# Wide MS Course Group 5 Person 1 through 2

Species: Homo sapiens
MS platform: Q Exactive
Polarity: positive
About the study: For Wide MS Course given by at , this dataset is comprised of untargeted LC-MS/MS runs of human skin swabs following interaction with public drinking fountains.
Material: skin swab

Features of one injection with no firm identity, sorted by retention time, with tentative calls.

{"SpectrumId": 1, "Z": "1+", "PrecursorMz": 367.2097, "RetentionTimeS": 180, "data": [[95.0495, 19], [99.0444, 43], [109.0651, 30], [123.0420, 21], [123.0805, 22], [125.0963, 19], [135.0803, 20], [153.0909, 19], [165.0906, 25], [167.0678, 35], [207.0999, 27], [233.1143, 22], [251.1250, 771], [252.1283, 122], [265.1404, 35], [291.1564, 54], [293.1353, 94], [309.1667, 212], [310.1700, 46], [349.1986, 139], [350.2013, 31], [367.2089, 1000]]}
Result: Reads as magnesium adduct ion (MgC16H36O5Cl+).

{"SpectrumId": 2, "Z": "1+", "PrecursorMz": 249.1471, "RetentionTimeS": 181, "data": [[81.0704, 49, "C6H9+"], [93.0703, 47, "C7H9+"], [95.0860, 57, "C7H11+"], [99.0444, 74, "C5H7O2+"], [105.0702, 54, "C8H9+"], [107.0857, 52, "C8H11+"], [109.0650, 57, "C7H9O+"], [123.0805, 49], [131.0855, 108, "C10H11+"], [133.1011, 51, "C10H13+"], [145.1011, 111, "C11H13+"], [147.1168, 46, "C11H15+"], [159.0803, 71, "C11H11O+"], [161.0960, 48, "C11H13O+"], [171.1166, 88, "C13H15+"], [173.0960, 94, "C12H13O+"], [187.0752, 47, "C12H11O2+"], [189.1271, 57, "C13H17O+"], [191.1062, 116, "C12H15O2+"], [231.1378, 91, "C15H19O2+"], [233.1531, 46], [249.1497, 1000, "C15H21O3+ precursor"]]}
Result: Ion formula probably C15H21O3+. This scan alone may not settle the call.

{"SpectrumId": 3, "Z": "1+", "PrecursorMz": 275.2007, "RetentionTimeS": 182, "data": [[81.0704, 189, "C6H9+"], [93.0703, 212, "C7H9+"], [95.0608, 298], [95.0860, 173, "C7H11+"], [99.0444, 199, "C5H7O2+"], [107.0859, 249, "C8H11+"], [109.0651, 146, "C7H9O+"], [109.1014, 300, "C8H13+"], [119.0871, 208], [121.1027, 226], [123.0805, 275], [125.0598, 242, "C7H9O2+"], [125.0961, 195, "C8H13O+"], [133.1011, 222, "C10H13+"], [135.0805, 312, "C9H11O+"], [135.1168, 202, "C10H15+"], [139.1116, 149, "C9H15O+"], [147.1166, 242, "C11H15+"], [149.0960, 461, "C10H13O+"], [203.1304, 151], [232.1806, 1000], [241.1470, 162]]}
Result: Composition C18H27O2+; not identified further.
Structure candidates for C18H26O2 [M+H]+, most likely first: CC(=O)C=CC=C(C)C=CC1=C(C)C(O)CCC1(C)C: 0.05 | CC(=O)C=CC=C(C)C=CC12OC1(C)CCCC2(C)C: 0.04 | CC(=O)CCC=C(C)C=CC1C(C)=CC(=O)CC1(C)C: 0.03 | not listed: 0.88

{"SpectrumId": 4, "Z": "1+", "PrecursorMz": 231.1705, "RetentionTimeS": 183, "data": [[81.0704, 41, "C6H9+"], [93.0702, 54, "C7H9+"], [95.0859, 105, "C7H11+"], [97.0400, 141, "C4H5N2O+"], [109.0262, 141], [121.1013, 65, "C9H13+"], [123.0805, 76], [130.1226, 191, "C7H16NO+"], [138.1276, 392, "C9H16N+"], [139.1116, 356, "C9H15O+"], [139.1293, 47], [140.1151, 45], [147.0780, 75], [151.0753, 80], [156.1381, 166, "C9H18NO+"], [170.1537, 53, "C10H20NO+"], [171.1379, 54, "C10H19O2+"], [181.1334, 1000, "C10H17N2O+"], [182.1368, 143], [199.1439, 367, "C10H19N2O2+"], [200.1473, 51], [231.1701, 837, "C11H23N2O3+ precursor"]]}
Result: Ion formula probably C11H23N2O3+. This spectrum alone may not be enough to confirm it.

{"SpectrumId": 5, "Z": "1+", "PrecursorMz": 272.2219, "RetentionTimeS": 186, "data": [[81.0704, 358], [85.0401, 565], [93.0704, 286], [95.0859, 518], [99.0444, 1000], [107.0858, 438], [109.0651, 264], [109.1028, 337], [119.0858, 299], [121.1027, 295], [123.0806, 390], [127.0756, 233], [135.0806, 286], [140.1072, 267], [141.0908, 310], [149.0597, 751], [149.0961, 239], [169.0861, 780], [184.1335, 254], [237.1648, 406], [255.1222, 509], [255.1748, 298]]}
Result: Composition C15H30NO3+; not identified further.

{"SpectrumId": 6, "Z": "1+", "PrecursorMz": 315.1575, "RetentionTimeS": 187, "data": [[81.0704, 92, "C6H9+"], [85.0402, 105], [107.0494, 154, "C7H7O+"], [109.0651, 138, "C7H9O+"], [112.0760, 62], [125.0962, 99, "C8H13O+"], [131.0492, 107, "C9H7O+"], [133.0649, 69, "C9H9O+"], [149.0598, 116, "C9H9O2+"], [161.0961, 69, "C11H13O+"], [189.1119, 71, "C9H17O4+"], [199.0754, 99, "C13H11O2+"], [211.0752, 767, "C14H11O2+"], [212.0786, 146], [225.0908, 322, "C15H13O2+"], [226.0946, 63], [237.0908, 281, "C16H13O2+"], [238.0947, 68], [241.0858, 102, "C15H13O3+"], [279.1376, 1000, "C19H19O2+"], [280.1407, 286], [297.1473, 63, "C19H21O3+"]]}
Result: [M+H]+ of C19H22O4; a weak lead is Oc1ccc2cc1Oc1ccc(cc1)CCC(O)CC(O)CC2 or something close to it.
Structure candidates for C19H22O4 [M+H]+, most likely first: Oc1ccc2cc1Oc1ccc(cc1)CCC(O)CC(O)CC2: 0.16 | Oc1ccc2cc1Oc1ccc(cc1)CCCCC(O)C(O)C2 (in silico): 0.04 | Oc1ccc2cc1Oc1ccc(cc1)C(O)CCCC(O)CC2: 0.04 | Oc1ccc2cc1Oc1ccc(cc1)C(O)CC(O)CCCC2: 0.03 | not listed: 0.73

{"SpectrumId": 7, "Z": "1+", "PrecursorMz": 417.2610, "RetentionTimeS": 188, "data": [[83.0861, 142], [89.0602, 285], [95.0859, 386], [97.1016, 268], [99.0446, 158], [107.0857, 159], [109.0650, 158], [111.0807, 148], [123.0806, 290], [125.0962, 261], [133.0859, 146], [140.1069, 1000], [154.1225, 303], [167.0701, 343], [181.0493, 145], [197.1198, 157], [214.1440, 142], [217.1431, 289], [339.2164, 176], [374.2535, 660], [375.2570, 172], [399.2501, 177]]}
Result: Losses from the precursor: H2O to 399.2501. Small ions: 125.0962 C8H13O+, 111.0807 C7H11O+, 109.0650 C7H9O+, 107.0857 C8H11+, 99.0446 C5H7O2+, 97.1016 C7H13+, 95.0859 C7H11+, 89.0602 C4H9O2+, 83.0861 C6H11+. Candidate ion formulas, none certain: C20H37N2O7+, score 0.15. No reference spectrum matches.

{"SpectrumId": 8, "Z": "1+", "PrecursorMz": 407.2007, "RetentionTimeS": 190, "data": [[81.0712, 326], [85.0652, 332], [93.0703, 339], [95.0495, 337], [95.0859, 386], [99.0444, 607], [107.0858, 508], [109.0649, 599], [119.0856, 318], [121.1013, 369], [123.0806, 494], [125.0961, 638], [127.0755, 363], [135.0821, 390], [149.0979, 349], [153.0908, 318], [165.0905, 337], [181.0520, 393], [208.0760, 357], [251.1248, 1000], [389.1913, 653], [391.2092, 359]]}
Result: Losses from the precursor: H2O to 389.1913. Small ions: 127.0755 C7H11O2+, 121.1013 C9H13+, 119.0856 C9H11+, 109.0649 C7H9O+, 107.0858 C8H11+, 99.0444 C5H7O2+, 95.0859 C7H11+, 95.0495 C6H7O+, 93.0703 C7H9+, 85.0652 C5H9O+. Candidate ion formulas, none certain: C17H31N2O9+, score 0.39. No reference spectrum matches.

{"SpectrumId": 9, "Z": "1+", "PrecursorMz": 379.2105, "RetentionTimeS": 190, "data": [[81.0704, 69, "C6H9+"], [93.0704, 73, "C7H9+"], [95.0496, 82, "C6H7O+"], [95.0860, 91, "C7H11+"], [99.0444, 132, "C5H7O2+"], [107.0859, 94, "C8H11+"], [109.0650, 96, "C7H9O+"], [111.0808, 66, "C7H11O+"], [119.0857, 61, "C9H11+"], [121.1014, 63, "C9H13+"], [123.0805, 79], [125.0962, 106, "C8H13O+"], [127.0753, 64, "C7H11O2+"], [133.1012, 67, "C10H13+"], [135.0805, 82, "C9H11O+"], [137.0596, 85, "C8H9O2+"], [137.0961, 61, "C9H13O+"], [149.0959, 60, "C10H13O+"], [181.0495, 86, "C9H9O4+"], [209.1202, 66], [263.1251, 120], [379.2108, 1000, "C21H31O6+ precursor"]]}
Result: C21H31O6+; most likely C21H30O6 as [M+H]+. No structure assigned.

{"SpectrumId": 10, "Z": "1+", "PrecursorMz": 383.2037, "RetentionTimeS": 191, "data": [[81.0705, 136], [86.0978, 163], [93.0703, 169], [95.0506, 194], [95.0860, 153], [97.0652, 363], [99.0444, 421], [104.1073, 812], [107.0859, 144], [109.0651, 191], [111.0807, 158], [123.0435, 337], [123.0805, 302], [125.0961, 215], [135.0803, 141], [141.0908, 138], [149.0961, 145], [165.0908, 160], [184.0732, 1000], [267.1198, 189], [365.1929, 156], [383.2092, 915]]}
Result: Losses from the precursor: H2O to 365.1929. Small ions: 149.0961 C10H13O+, 125.0961 C8H13O+, 111.0807 C7H11O+, 109.0651 C7H9O+, 107.0859 C8H11+, 104.1073 C5H14NO+, 99.0444 C5H7O2+, 97.0652 C6H9O+, 95.0860 C7H11+, 93.0703 C7H9+, 81.0705 C6H9+. No confident formula. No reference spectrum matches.

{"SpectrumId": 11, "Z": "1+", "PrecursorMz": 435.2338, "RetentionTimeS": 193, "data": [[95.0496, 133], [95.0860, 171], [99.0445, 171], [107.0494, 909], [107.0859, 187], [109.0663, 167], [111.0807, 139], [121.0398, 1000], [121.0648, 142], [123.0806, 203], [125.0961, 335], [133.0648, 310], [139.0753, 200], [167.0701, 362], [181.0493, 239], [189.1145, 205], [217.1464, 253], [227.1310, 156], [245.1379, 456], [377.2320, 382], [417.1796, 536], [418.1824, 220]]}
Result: Small ions: 125.0961 C8H13O+, 121.0648 C8H9O+, 111.0807 C7H11O+, 107.0859 C8H11+, 107.0494 C7H7O+, 99.0445 C5H7O2+, 95.0860 C7H11+, 95.0496 C6H7O+. No confident formula. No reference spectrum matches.

{"SpectrumId": 12, "Z": "1+", "PrecursorMz": 243.1713, "RetentionTimeS": 195, "data": [[81.0704, 51, "C6H9+"], [83.0860, 45, "C6H11+"], [91.0546, 52, "C7H7+"], [93.0703, 73, "C7H9+"], [95.0859, 134, "C7H11+"], [97.1015, 60, "C7H13+"], [99.0081, 38], [107.0858, 40], [109.1014, 249, "C8H13+"], [119.0856, 100, "C9H11+"], [125.0961, 98, "C8H13O+"], [133.1012, 73, "C10H13+"], [137.0960, 191, "C9H13O+"], [151.1116, 38], [154.1225, 979, "C9H16NO+"], [155.1066, 214, "C9H15O2+"], [155.1260, 119], [161.0959, 47, "C11H13O+"], [189.1119, 61], [198.1485, 49, "C11H20NO2+"], [200.1643, 1000, "C11H22NO2+"], [201.1678, 137]]}
Result: C12H23N2O3+; most likely C12H22N2O3 as [M+H]+. No structure assigned.

{"SpectrumId": 13, "Z": "1+", "PrecursorMz": 200.1646, "RetentionTimeS": 195, "data": [[81.0705, 126, "C6H9+"], [91.0546, 61, "C7H7+"], [93.0703, 76, "C7H9+"], [95.0495, 54, "C6H7O+"], [95.0860, 148, "C7H11+"], [105.0702, 50, "C8H9+"], [107.0858, 42, "C8H11+"], [109.1014, 341, "C8H13+"], [110.1046, 38], [111.0805, 44, "C7H11O+"], [111.1171, 39], [119.0856, 100, "C9H11+"], [123.0804, 32], [136.1119, 52, "C9H14N+"], [137.0960, 128, "C9H13O+"], [140.0467, 89], [140.1064, 33], [141.0498, 68], [145.1010, 42], [154.1225, 1000, "C9H16NO+"], [155.1262, 109], [200.1644, 558, "C11H22NO2+ precursor"]]}
Result: C11H22NO2+; most likely C11H21NO2 as [M+H]+. No structure assigned.

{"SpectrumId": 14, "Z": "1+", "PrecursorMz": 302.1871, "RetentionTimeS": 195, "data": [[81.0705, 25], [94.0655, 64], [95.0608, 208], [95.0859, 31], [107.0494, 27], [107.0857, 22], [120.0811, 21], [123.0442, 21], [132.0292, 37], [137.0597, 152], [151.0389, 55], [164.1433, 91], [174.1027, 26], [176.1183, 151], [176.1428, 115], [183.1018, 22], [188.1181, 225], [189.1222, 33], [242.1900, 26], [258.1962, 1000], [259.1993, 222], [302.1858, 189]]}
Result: Small ions: 164.1433 C11H18N+, 95.0608 C5H7N2+, 94.0655 C6H8N+. Candidate ion formulas, none certain: C17H24N3O2+, score 0.42. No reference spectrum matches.

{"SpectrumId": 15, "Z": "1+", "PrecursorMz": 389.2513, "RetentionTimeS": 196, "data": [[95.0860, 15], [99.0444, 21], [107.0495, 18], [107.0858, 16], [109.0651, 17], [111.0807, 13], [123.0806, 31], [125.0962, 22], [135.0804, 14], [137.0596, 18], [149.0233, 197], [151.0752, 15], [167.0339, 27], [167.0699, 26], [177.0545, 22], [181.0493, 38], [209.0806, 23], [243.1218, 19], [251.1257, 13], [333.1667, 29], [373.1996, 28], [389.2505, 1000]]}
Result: Small ions: 135.0804 C9H11O+, 125.0962 C8H13O+, 111.0807 C7H11O+, 109.0651 C7H9O+, 107.0858 C8H11+, 107.0495 C7H7O+, 99.0444 C5H7O2+, 95.0860 C7H11+. Candidate ion formulas, none certain: C18H38NaO7+, score 0.08. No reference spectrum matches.

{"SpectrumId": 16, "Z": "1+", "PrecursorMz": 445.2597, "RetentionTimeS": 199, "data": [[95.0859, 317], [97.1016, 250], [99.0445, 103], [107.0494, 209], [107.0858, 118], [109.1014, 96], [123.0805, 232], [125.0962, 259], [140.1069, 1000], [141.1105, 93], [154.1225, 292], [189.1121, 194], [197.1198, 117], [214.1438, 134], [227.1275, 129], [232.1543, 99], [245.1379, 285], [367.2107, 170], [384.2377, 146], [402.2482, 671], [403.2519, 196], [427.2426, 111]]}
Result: Small ions: 125.0962 C8H13O+, 109.1014 C8H13+, 107.0858 C8H11+, 107.0494 C7H7O+, 99.0445 C5H7O2+, 97.1016 C7H13+, 95.0859 C7H11+. No confident formula. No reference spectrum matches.

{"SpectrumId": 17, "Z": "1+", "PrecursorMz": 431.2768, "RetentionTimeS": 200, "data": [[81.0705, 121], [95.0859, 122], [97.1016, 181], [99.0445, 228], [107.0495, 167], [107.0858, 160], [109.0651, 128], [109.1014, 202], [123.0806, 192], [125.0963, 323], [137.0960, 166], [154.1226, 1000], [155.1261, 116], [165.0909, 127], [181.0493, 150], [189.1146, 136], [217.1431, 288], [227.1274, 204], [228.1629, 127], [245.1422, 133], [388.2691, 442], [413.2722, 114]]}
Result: Small ions: 125.0963 C8H13O+, 109.1014 C8H13+, 109.0651 C7H9O+, 107.0858 C8H11+, 107.0495 C7H7O+, 99.0445 C5H7O2+, 97.1016 C7H13+, 95.0859 C7H11+, 81.0705 C6H9+. No confident formula. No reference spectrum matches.

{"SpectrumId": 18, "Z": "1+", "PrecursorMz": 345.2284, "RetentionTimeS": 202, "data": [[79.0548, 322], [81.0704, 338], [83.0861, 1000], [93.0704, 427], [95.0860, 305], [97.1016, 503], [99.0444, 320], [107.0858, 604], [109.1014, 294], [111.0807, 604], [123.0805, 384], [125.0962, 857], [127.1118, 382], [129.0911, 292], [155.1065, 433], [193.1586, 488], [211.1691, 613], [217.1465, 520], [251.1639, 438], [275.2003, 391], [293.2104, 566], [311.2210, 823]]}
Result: Small ions: 129.0911 C7H13O2+, 127.1118 C8H15O+, 125.0962 C8H13O+, 111.0807 C7H11O+, 109.1014 C8H13+, 107.0858 C8H11+, 99.0444 C5H7O2+, 97.1016 C7H13+, 95.0860 C7H11+, 93.0704 C7H9+, 83.0861 C6H11+, 81.0704 C6H9+, 79.0548 C6H7+. Candidate ion formulas, none certain: C18H33O6+, score 0.34. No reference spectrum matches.

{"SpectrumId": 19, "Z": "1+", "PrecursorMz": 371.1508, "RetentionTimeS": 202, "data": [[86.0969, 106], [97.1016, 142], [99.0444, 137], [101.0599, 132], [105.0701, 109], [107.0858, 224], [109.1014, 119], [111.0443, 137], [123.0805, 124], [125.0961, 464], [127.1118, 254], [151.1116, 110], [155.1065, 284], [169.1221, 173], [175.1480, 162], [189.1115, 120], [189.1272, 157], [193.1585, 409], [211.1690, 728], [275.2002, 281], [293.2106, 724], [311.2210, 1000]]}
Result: Small ions: 127.1118 C8H15O+, 125.0961 C8H13O+, 111.0443 C6H7O2+, 109.1014 C8H13+, 107.0858 C8H11+, 105.0701 C8H9+, 101.0599 C5H9O2+, 99.0444 C5H7O2+, 97.1016 C7H13+, 86.0969 C5H12N+. No confident formula. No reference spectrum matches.

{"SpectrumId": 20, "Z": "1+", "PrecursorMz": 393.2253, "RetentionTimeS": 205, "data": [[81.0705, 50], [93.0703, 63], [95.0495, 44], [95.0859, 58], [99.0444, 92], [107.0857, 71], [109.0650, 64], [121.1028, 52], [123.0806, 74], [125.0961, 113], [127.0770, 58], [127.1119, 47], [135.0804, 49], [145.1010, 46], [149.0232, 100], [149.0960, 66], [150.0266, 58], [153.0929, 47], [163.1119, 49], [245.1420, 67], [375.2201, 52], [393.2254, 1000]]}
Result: Small ions: 163.1119 C11H15O+, 145.1010 C11H13+, 135.0804 C9H11O+, 127.1119 C8H15O+, 125.0961 C8H13O+, 109.0650 C7H9O+, 107.0857 C8H11+, 99.0444 C5H7O2+, 95.0859 C7H11+, 95.0495 C6H7O+, 93.0703 C7H9+, 81.0705 C6H9+. No confident formula. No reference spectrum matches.

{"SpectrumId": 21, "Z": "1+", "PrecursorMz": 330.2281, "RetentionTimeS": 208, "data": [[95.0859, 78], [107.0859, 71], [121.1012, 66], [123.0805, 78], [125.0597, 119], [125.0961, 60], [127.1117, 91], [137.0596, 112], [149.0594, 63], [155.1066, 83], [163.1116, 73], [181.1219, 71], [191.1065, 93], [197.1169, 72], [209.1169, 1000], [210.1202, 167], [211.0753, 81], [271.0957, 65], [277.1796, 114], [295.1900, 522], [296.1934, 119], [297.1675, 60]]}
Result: C17H32NO5+; most likely C17H28O5 as [M+NH4]+. No structure assigned. Much of the strong signal is not assigned to this ion.

{"SpectrumId": 22, "Z": "1+", "PrecursorMz": 533.3125, "RetentionTimeS": 210, "data": [[80.0549, 99], [85.0402, 1000], [87.0446, 84], [89.0602, 356], [93.0702, 89, "C7H9+"], [95.0495, 76, "C6H7O+"], [97.1016, 128, "C7H13+"], [102.0679, 81], [107.0858, 146, "C8H11+"], [109.0651, 105, "C7H9O+"], [109.1014, 134, "C8H13+"], [123.0806, 102], [125.0961, 284, "C8H13O+"], [133.0860, 189], [135.0805, 79, "C9H11O+"], [137.0597, 124, "C8H9O2+"], [189.1144, 156], [227.1275, 368, "C12H19O4+"], [229.1428, 183, "C12H21O4+"], [245.1380, 231, "C12H21O5+"], [399.2376, 188, "C21H35O7+"], [533.3126, 512, "C30H45O8+ precursor"]]}
Result: Ion formula probably C30H45O8+. This spectrum alone may not be enough to confirm it.
